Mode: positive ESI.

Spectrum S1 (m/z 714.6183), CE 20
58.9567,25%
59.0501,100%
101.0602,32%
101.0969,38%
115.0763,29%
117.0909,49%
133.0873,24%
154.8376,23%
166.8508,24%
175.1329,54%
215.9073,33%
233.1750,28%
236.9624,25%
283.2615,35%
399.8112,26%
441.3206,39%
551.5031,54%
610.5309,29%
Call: Tentative composition C47H81NNaO2+. This ion alone may not settle the call. RT 1378 s.
Peaks: m/z 59.0501 C3H7O+; m/z 101.0602 C5H9O2+; m/z 101.0969 C6H13O+; m/z 115.0763 C6H11O2+; m/z 117.0909 C6H13O2+; m/z 283.2615 C18H35O2+

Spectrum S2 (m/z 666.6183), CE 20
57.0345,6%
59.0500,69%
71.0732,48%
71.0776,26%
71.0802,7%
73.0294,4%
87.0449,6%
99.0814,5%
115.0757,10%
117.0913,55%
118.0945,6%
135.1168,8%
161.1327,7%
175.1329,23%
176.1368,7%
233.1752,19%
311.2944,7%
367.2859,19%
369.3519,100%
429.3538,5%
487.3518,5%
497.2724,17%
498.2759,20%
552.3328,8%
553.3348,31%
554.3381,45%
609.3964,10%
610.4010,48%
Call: Tentative composition C45H80NO2+. Likely class: Steroids and steroid derivatives. RT 1380 s.
Peaks: m/z 57.0345 C3H5O+; m/z 59.0500 C3H7O+; m/z 73.0294 C3H5O2+; m/z 87.0449 C4H7O2+; m/z 99.0814 C6H11O+; m/z 115.0757 C6H11O2+; m/z 117.0913 C6H13O2+; m/z 135.1168 C10H15+; m/z 161.1327 C12H17+; m/z 311.2944 C20H39O2+; m/z 369.3519 C27H45+

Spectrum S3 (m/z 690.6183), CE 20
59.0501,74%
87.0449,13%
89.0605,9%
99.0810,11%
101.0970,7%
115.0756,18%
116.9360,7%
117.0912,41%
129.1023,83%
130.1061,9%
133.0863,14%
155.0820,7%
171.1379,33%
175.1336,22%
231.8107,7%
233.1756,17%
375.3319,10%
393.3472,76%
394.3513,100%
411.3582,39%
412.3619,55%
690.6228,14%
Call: Tentative composition C45H81NNaO2+. This ion alone may not settle the call. RT 1379 s.
Peaks: m/z 59.0501 C3H7O+; m/z 87.0449 C4H7O2+; m/z 99.0810 C6H11O+; m/z 101.0970 C6H13O+; m/z 115.0756 C6H11O2+; m/z 117.0912 C6H13O2+; m/z 171.1379 C10H19O2+; m/z 690.6228 precursor

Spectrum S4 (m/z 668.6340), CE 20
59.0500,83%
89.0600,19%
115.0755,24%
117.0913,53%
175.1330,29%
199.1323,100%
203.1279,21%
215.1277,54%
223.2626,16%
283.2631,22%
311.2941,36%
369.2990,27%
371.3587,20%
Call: Tentative composition C45H82NO2+. This scan alone may not settle the call. RT 1380 s.
Peaks: m/z 59.0500 C3H7O+; m/z 115.0755 C6H11O2+; m/z 117.0913 C6H13O2+; m/z 283.2631 C18H35O2+; m/z 311.2941 C20H39O2+

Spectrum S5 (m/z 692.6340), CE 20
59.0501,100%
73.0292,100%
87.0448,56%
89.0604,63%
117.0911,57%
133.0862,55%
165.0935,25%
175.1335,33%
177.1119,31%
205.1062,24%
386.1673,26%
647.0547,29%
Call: Tentative composition C47H82NO2+. RT 1377 s.
Peaks: m/z 59.0501 C3H7O+; m/z 73.0292 C3H5O2+; m/z 87.0448 C4H7O2+; m/z 117.0911 C6H13O2+
Structure candidates for C47H78O2 [M+NH4]+, most likely first: CCCCCC=CCC=CCC=CCCCCC(=O)OC1CCC2(C)C(=CCC3C2CCC2(C)C(C(C)CCC(CC)C(C)C)CCC32)C1 0.06; CCCCCC=CCC=CCC=CCC=CCCCC(=O)OC1CCC2(C)C(CCC3C2CCC2(C)C(C(C)CCCC(C)C)CCC32)C1 0.05; not listed 0.89

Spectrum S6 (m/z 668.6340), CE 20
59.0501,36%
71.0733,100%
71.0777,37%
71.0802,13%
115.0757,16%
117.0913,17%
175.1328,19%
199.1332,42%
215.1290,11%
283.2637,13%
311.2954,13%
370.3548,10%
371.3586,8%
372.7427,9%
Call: Tentative composition C45H82NO2+. This scan alone may not settle the call. RT 1378 s.
Peaks: m/z 59.0501 C3H7O+; m/z 115.0757 C6H11O2+; m/z 117.0913 C6H13O2+; m/z 283.2637 C18H35O2+; m/z 311.2954 C20H39O2+

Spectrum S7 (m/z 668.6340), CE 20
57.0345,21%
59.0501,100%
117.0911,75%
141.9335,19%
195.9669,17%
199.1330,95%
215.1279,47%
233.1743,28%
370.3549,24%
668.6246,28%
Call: Tentative composition C45H82NO2+. This scan alone may not settle the call. Some main peaks are unassigned, so the spectrum may be mixed. RT 1382 s.

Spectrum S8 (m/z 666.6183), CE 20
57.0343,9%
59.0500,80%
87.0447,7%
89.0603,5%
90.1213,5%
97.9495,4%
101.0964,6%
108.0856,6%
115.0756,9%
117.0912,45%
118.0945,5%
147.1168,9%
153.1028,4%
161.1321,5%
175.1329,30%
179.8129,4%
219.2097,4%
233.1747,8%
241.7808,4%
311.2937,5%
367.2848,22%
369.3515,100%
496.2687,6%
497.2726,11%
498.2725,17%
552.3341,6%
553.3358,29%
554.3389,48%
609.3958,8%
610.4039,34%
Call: The ion is C45H80NO2+. Likely class: Steroids and steroid derivatives. This scan alone may not settle the call. RT 1382 s.
Peaks: m/z 57.0343 C3H5O+; m/z 59.0500 C3H7O+; m/z 87.0447 C4H7O2+; m/z 101.0964 C6H13O+; m/z 115.0756 C6H11O2+; m/z 117.0912 C6H13O2+; m/z 147.1168 C11H15+; m/z 161.1321 C12H17+; m/z 311.2937 C20H39O2+; m/z 369.3515 C27H45+

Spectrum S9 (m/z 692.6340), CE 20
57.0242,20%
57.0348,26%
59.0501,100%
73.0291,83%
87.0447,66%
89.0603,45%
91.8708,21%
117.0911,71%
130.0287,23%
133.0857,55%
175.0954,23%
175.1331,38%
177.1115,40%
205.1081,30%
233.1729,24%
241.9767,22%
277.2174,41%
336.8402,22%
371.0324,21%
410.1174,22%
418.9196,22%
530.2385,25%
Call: Tentative composition C47H82NO2+. RT 1381 s.
Peaks: m/z 57.0348 C3H5O+; m/z 59.0501 C3H7O+; m/z 73.0291 C3H5O2+; m/z 87.0447 C4H7O2+; m/z 117.0911 C6H13O2+; m/z 277.2174 C18H29O2+

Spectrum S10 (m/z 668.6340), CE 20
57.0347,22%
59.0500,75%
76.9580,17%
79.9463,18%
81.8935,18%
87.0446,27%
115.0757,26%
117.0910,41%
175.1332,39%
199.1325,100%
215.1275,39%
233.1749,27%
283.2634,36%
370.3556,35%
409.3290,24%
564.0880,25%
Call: Tentative composition C45H82NO2+. This scan alone may not settle the call. Some main peaks are unassigned, so the spectrum may be mixed. RT 1376 s.

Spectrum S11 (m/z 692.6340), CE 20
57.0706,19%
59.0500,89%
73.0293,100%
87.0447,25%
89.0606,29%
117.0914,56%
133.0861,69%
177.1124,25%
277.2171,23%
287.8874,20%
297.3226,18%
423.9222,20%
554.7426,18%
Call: Tentative composition C47H82NO2+. RT 1379 s.
Peaks: m/z 57.0706 C4H9+; m/z 59.0500 C3H7O+; m/z 73.0293 C3H5O2+; m/z 87.0447 C4H7O2+; m/z 117.0914 C6H13O2+; m/z 277.2171 C18H29O2+
Structure candidates for C47H78O2 [M+NH4]+, most likely first: CCCCCC=CCC=CCC=CCCCCC(=O)OC1CCC2(C)C(=CCC3C2CCC2(C)C(C(C)CCC(CC)C(C)C)CCC32)C1 0.06; CCCCCC=CCC=CCC=CCC=CCCCC(=O)OC1CCC2(C)C(CCC3C2CCC2(C)C(C(C)CCCC(C)C)CCC32)C1 0.05; not listed 0.89

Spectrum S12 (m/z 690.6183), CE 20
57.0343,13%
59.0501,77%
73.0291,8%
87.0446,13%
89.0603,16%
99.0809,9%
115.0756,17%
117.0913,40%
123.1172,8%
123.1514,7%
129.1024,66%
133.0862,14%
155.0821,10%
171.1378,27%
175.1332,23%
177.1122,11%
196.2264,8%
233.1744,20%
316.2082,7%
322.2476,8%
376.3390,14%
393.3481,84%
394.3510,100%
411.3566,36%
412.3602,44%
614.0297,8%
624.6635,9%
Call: Tentative composition C45H81NNaO2+. This ion alone may not settle the call. RT 1377 s.
Peaks: m/z 57.0343 C3H5O+; m/z 59.0501 C3H7O+; m/z 73.0291 C3H5O2+; m/z 87.0446 C4H7O2+; m/z 99.0809 C6H11O+; m/z 115.0756 C6H11O2+; m/z 117.0913 C6H13O2+; m/z 123.1172 C9H15+; m/z 171.1378 C10H19O2+; m/z 322.2476 C21H33NNa+; m/z 411.3566 C27H48NaO+; m/z 412.3602 C28H46NO+

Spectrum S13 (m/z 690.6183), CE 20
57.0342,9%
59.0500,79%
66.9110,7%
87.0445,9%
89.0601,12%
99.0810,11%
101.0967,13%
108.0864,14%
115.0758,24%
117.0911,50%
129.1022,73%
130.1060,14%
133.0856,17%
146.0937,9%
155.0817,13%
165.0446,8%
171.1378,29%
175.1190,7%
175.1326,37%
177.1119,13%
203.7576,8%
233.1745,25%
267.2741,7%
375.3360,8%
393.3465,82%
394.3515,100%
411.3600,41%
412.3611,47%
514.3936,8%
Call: Tentative composition C45H81NNaO2+. This ion alone may not settle the call. RT 1381 s.
Peaks: m/z 57.0342 C3H5O+; m/z 59.0500 C3H7O+; m/z 87.0445 C4H7O2+; m/z 99.0810 C6H11O+; m/z 101.0967 C6H13O+; m/z 115.0758 C6H11O2+; m/z 117.0911 C6H13O2+; m/z 146.0937 C8H13NNa+; m/z 171.1378 C10H19O2+; m/z 412.3611 C28H46NO+

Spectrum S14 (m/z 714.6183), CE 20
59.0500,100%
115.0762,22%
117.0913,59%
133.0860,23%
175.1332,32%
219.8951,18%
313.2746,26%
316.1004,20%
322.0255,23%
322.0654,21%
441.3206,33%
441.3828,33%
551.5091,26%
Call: Tentative composition C47H81NNaO2+. This ion alone may not settle the call. RT 1382 s.
Peaks: m/z 59.0500 C3H7O+; m/z 115.0762 C6H11O2+; m/z 117.0913 C6H13O2+

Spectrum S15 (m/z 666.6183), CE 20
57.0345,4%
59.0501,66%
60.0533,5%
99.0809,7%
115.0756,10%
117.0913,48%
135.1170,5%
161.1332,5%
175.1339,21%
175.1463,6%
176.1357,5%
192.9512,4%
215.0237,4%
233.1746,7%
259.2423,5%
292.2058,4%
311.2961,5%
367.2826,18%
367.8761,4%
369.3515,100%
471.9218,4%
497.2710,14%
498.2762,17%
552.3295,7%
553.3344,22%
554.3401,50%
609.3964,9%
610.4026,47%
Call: The ion is C45H80NO2+. Likely class: Steroids and steroid derivatives. This scan alone may not settle the call. RT 1379 s.
Peaks: m/z 57.0345 C3H5O+; m/z 59.0501 C3H7O+; m/z 99.0809 C6H11O+; m/z 115.0756 C6H11O2+; m/z 117.0913 C6H13O2+; m/z 135.1170 C10H15+; m/z 161.1332 C12H17+; m/z 259.2423 C19H31+; m/z 292.2058 C21H26N+; m/z 311.2961 C20H39O2+; m/z 369.3515 C27H45+

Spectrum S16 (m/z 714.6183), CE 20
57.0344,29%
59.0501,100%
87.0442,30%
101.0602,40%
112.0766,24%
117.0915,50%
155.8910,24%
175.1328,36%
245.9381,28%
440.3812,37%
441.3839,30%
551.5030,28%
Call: Tentative composition C47H81NNaO2+. This ion alone may not settle the call. RT 1380 s.
Peaks: m/z 57.0344 C3H5O+; m/z 59.0501 C3H7O+; m/z 87.0442 C4H7O2+; m/z 101.0602 C5H9O2+; m/z 112.0766 C6H10NO+; m/z 117.0915 C6H13O2+

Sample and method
Sample origin: Homo sapiens
Acquired on: Thermo Q Exactive Plus Orbitrap
Clinical group: obese
Material: adipose tissue
Sample metadata: depot location: Visceral
Project: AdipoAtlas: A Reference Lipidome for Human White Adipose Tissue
